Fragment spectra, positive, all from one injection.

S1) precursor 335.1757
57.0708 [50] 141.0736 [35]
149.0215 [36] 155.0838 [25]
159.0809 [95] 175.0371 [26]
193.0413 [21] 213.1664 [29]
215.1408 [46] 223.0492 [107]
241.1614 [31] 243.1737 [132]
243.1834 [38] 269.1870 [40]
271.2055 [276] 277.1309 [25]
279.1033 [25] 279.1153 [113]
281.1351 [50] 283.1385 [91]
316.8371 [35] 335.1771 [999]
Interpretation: Best ion formula, uncertain: C19H28O3P+. May be an in-source fragment. RT = 4.6 min

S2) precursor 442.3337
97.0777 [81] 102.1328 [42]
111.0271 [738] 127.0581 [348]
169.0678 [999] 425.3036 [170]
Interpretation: Formula candidates: C25H48NO3S+ 0.79. Under C25H48NO3S+: peaks explained: 169.0678 C9H13OS+, 127.0581 C7H11S+, 111.0271 C6H7S+. RT = 4.6 min

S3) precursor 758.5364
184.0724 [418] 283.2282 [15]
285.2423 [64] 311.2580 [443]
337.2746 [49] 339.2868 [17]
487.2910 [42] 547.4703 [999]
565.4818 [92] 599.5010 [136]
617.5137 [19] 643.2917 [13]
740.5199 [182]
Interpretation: Formula candidates: C41H77NO9P+ 0.14. RT = 4.7 min

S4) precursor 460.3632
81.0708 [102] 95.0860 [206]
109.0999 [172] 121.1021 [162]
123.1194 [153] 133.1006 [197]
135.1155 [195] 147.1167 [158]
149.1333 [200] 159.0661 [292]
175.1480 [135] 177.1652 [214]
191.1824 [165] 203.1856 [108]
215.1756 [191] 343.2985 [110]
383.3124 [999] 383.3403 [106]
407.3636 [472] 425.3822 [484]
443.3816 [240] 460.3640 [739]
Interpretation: Fragments with one fitting formula: 149.1333 C11H17+, 147.1167 C11H15+, 133.1006 C10H13+, 121.1021 C9H13+, 95.0860 C7H11+, 81.0708 C6H9+. RT = 4.7 min

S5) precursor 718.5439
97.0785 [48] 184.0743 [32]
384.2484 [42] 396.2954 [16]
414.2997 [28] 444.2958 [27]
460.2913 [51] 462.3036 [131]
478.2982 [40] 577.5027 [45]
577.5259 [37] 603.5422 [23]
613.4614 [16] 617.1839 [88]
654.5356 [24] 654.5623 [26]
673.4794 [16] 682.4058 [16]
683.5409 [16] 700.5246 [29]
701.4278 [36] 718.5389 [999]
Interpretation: Losses from the precursor: C2H8NO4P to 577.5259. RT = 4.9 min

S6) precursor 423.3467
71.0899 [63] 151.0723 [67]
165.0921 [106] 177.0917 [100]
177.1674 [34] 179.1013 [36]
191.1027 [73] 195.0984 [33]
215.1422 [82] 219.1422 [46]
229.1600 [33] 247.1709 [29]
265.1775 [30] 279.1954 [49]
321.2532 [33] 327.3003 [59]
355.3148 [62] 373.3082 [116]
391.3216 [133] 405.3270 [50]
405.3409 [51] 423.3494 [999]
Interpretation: Losses from the precursor: CH4O to 391.3216. Formula candidates: C26H47O4+ 0.60. If right, neutral C26H46O4, [M+H]+. Under C26H47O4+: fragment formulas: 391.3216 C25H43O3+, 373.3082 C25H41O2+, 279.1954 C17H27O3+, 229.1600 C16H21O+, 215.1422 C15H19O+, 177.0917 C11H13O2+, 165.0921 C10H13O2+. RT = 4.9 min

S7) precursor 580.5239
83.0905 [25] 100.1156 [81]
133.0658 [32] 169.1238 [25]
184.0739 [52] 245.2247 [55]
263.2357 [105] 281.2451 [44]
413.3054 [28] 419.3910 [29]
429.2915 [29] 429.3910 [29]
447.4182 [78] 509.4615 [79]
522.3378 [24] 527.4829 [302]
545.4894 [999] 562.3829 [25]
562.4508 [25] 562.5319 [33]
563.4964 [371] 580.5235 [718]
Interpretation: Losses from the precursor: NH3 to 563.4964, H2O + NH3 to 545.4894. Formula candidates: C35H70N3OS+ 0.09. RT = 5.0 min

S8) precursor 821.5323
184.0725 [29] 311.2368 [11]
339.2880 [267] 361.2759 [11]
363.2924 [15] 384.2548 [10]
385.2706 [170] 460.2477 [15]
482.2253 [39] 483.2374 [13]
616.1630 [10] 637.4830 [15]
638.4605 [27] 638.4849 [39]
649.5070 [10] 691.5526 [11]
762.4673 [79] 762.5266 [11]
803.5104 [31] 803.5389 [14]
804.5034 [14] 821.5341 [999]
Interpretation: Best ion formula, uncertain: C46H78O10P+. RT = 5.1 min.
Peak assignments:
- 821.5341: precursor
- 483.2374: C21H40O10P+
- 385.2706: C18H42O6P+
- 361.2759: C23H37O3+
- 339.2880: C21H39O3+
- 184.0725: C9H12O4+•

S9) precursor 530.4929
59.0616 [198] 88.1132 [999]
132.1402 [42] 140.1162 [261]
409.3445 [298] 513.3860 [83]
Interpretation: Fragments with one fitting formula: 88.1132 C5H14N+. Formula candidates: C35H64NO2+ 0.24. RT = 5.1 min

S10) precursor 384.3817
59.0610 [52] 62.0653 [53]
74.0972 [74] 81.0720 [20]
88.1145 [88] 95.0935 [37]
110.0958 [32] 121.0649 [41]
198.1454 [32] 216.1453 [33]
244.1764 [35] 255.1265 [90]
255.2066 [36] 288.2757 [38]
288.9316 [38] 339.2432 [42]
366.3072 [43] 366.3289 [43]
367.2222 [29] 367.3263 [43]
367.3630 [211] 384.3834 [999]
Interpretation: Fragments with one fitting formula: 110.0958 C7H12N+, 74.0972 C4H12N+, 59.0610 C2H7N2+. RT = 5.2 min

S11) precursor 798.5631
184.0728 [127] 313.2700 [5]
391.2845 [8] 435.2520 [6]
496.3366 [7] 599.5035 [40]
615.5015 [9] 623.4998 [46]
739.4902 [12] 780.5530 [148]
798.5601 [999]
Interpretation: Ion C44H81NO9P+, likely [M+H]+ of C44H80NO9P; structure open. Class: Glycerophospholipids. RT = 5.3 min.
Peak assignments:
- 798.5601: precursor
- 780.5530: C44H79NO8P+ (H2O lost)
- 739.4902: C41H72O9P+ (C3H9N lost)
- 599.5035: C39H67O4+ (C5H14NO5P lost)
- 391.2845: C24H39O4+
- 184.0728: C5H15NO4P+

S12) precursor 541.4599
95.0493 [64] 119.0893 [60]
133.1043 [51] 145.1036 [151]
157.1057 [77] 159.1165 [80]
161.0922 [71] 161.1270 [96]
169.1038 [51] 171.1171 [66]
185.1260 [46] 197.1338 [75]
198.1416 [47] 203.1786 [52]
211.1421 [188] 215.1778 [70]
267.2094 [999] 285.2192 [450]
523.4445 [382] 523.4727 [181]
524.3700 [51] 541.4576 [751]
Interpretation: Fragments with one fitting formula: 171.1171 C13H15+, 159.1165 C12H15+. RT = 5.4 min

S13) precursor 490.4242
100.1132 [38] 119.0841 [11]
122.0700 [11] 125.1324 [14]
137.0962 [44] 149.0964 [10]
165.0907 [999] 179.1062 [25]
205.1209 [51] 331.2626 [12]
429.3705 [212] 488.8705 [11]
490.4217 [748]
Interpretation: Formula candidates: C31H56NO3+ 0.85. Under C31H56NO3+: assigned ions: 429.3705 C29H49O2+, 165.0907 C10H13O2+, 137.0962 C9H13O+. RT = 5.4 min

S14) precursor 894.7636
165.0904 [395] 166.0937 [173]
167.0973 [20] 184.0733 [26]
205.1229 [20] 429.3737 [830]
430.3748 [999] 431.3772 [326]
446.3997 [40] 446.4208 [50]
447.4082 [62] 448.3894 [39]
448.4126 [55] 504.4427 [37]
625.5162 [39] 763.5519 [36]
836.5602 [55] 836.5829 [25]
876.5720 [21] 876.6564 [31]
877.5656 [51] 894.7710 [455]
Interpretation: Best ion formula, uncertain: C58H101O6+. The selected precursor is its M+1 isotope peak. RT = 5.5 min

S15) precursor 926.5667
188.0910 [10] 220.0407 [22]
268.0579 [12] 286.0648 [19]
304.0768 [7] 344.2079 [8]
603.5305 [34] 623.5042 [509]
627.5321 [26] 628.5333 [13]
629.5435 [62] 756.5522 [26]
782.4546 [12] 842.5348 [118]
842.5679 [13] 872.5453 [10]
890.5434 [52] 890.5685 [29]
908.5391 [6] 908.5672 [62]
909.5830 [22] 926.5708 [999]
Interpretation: Best ion formula, uncertain: C47H86NNaO13P+. Another ion of the same compound would help confirm this. RT = 5.9 min.
Peak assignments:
- 926.5708: precursor
- 908.5672: C47H84NNaO12P+ (H2O lost)

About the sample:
Organism or sample type: Mus musculus
Material: liver tissue (pooled)
Treatment: 5% ethanol diet, 10 days
Genotype: control (shLacz adenovirus)
Method: positive mode
Data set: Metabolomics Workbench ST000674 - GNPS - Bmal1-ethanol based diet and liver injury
Tags: Metabolomics Workbench, ST000674, MS analysis
MassIVE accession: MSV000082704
